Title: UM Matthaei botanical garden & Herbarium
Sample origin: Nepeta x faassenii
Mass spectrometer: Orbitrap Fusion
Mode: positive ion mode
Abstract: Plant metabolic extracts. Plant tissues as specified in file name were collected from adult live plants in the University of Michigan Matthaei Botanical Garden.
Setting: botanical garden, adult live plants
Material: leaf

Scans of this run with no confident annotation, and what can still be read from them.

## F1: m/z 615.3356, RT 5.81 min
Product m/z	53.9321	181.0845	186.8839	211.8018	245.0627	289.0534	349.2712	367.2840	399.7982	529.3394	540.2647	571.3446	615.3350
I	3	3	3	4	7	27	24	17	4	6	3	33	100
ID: C29H52NaO12+; most likely C29H52O12 as [M+Na]+. No structure assigned. Estimated probability 0.90.
Fragment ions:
181.0845 C8H14NaO3+
245.0627 C8H14NaO7+
289.0534 C9H14NaO9+
349.2712 C20H38NaO3+
529.3394 C28H49O9+
571.3446 C28H52NaO10+
615.3350 C29H52NaO12+ precursor

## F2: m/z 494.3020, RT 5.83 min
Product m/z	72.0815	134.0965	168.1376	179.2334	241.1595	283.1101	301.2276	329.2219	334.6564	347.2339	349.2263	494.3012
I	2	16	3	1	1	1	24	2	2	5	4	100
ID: Tentative composition C29H40N3O4+. Estimated probability 0.61.
Fragment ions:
72.0815 C4H10N+
134.0965 C9H12N+
168.1376 C10H18NO+
241.1595 C17H21O+
301.2276 C19H29N2O+
329.2219 C20H29N2O2+
347.2339 C20H31N2O3+
349.2263 C23H29N2O+
494.3012 C29H40N3O4+ precursor

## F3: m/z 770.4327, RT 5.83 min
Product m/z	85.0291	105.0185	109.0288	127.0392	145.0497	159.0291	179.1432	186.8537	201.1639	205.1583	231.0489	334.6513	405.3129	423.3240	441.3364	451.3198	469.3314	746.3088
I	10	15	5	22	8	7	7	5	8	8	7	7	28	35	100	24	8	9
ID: C39H64NO14+; most likely C39H60O14 as [M+NH4]+. No structure assigned. Estimated probability 0.77.
Fragment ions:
85.0291 C4H5O2+
105.0185 C3H5O4+
109.0288 C6H5O2+
127.0392 C6H7O3+
145.0497 C6H9O4+
159.0291 C6H7O5+
179.1432 C12H19O+
201.1639 C15H21+
205.1583 C14H21O+
231.0489 C9H11O7+
423.3240 C29H43O2+
441.3364 C29H45O3+
451.3198 C30H43O3+
469.3314 C30H45O4+

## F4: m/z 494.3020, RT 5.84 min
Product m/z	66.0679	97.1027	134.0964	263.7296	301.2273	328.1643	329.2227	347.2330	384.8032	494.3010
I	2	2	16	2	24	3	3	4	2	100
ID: Tentative composition C29H40N3O4+. Estimated probability 0.61.
Fragment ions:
134.0964 C9H12N+
301.2273 C19H29N2O+
328.1643 C18H22N3O3+
329.2227 C20H29N2O2+
347.2330 C20H31N2O3+
494.3010 C29H40N3O4+ precursor

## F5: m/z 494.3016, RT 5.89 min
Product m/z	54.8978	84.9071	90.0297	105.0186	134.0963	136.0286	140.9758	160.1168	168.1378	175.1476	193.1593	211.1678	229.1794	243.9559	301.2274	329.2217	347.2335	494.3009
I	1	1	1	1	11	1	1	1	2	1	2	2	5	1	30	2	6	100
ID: Tentative composition C29H40N3O4+. Estimated probability 0.61.
Fragment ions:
105.0186 C3H5O4+
134.0963 C9H12N+
168.1378 C10H18NO+
175.1476 C13H19+
193.1593 C13H21O+
229.1794 C13H25O3+
301.2274 C19H29N2O+
329.2217 C20H29N2O2+
347.2335 C20H31N2O3+
494.3009 C29H40N3O4+ precursor

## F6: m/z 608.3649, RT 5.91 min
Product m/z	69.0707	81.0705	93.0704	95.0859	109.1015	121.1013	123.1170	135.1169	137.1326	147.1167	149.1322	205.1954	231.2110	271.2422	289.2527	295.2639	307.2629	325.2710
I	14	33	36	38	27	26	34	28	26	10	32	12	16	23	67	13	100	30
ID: Tentative composition C29H54NO12+. Estimated probability 0.56.
Fragment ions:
69.0707 C5H9+
81.0705 C6H9+
93.0704 C7H9+
95.0859 C7H11+
109.1015 C8H13+
121.1013 C9H13+
123.1170 C9H15+
135.1169 C10H15+
137.1326 C10H17+
147.1167 C11H15+
149.1322 C11H17+
205.1954 C15H25+
231.2110 C17H27+
271.2422 C20H31+
289.2527 C20H33O+
295.2639 C19H35O2+
307.2629 C20H35O2+

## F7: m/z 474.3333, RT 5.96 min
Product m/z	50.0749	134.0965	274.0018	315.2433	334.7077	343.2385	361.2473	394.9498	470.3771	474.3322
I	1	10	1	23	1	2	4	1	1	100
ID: Tentative composition C27H44N3O4+. Estimated probability 0.59.
Fragment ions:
134.0965 C9H12N+
315.2433 C20H31N2O+
343.2385 C21H31N2O2+
361.2473 C21H33N2O3+
474.3322 C27H44N3O4+ precursor

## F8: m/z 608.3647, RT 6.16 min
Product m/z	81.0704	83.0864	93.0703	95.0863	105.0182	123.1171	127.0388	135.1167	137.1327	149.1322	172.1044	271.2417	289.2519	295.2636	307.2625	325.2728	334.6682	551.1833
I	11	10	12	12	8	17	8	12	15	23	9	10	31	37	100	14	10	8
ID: Tentative composition C29H54NO12+. Estimated probability 0.56.
Fragment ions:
81.0704 C6H9+
83.0864 C6H11+
93.0703 C7H9+
95.0863 C7H11+
105.0182 C3H5O4+
123.1171 C9H15+
127.0388 C6H7O3+
135.1167 C10H15+
137.1327 C10H17+
149.1322 C11H17+
271.2417 C20H31+
289.2519 C20H33O+
295.2636 C19H35O2+
307.2625 C20H35O2+
325.2728 C20H37O3+
